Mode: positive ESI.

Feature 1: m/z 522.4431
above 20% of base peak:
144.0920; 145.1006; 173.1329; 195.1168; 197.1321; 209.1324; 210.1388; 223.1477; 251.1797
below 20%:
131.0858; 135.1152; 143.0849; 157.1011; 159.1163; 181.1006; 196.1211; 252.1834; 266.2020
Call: By mass alone: 173.1329 C13H17+, 159.1163 C12H15+, 157.1011 C12H13+, 145.1006 C11H13+, 131.0858 C10H11+. No formula scored well. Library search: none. Elutes at 12.6 min.

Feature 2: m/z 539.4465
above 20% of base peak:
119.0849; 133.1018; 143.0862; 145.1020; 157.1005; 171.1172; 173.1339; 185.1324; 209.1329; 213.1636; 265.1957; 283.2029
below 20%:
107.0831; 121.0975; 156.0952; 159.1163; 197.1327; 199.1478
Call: Best ion formula, uncertain: C36H59O3+. (p = 0.52). Elutes at 12.6 min.

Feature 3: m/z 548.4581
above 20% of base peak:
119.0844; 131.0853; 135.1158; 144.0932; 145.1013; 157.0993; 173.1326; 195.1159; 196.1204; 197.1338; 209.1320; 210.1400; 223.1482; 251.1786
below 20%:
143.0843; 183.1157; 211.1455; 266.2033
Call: By mass alone: 173.1326 C13H17+, 145.1013 C11H13+, 131.0853 C10H11+. No formula scored well. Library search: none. Elutes at 12.6 min.

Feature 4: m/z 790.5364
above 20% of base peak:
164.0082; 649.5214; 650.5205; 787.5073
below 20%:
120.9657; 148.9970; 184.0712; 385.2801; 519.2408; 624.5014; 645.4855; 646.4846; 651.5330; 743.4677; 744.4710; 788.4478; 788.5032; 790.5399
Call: Composition C45H77NO8P+; not identified further. Elutes at 12.7 min.

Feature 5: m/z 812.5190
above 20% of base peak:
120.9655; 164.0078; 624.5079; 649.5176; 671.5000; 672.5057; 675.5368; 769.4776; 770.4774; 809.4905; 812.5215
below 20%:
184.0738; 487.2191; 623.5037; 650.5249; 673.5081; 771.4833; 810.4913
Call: Neutral losses: C2H8NO4P to 671.5000. Best ion formula, uncertain: C45H76NNaO8P+. (p = 0.83). Elutes at 13.1 min.

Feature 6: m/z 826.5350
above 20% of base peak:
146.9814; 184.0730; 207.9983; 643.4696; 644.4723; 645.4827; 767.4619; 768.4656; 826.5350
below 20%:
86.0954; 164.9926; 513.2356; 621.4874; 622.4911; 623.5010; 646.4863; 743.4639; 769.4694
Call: Neutral losses: C3H9N to 767.4619. Likely the lipid PC 38:7 (C46H78NO8P, [M+Na]+). This ion alone may not settle the call. (p = 0.89). Elutes at 13.1 min.

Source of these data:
Source given for the study: food metagenome
Instrument: maXis
Extract: ethanol
Method: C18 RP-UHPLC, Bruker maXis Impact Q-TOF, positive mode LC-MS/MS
Material: food and beverage
Project: Global Foodomics dataset 3500
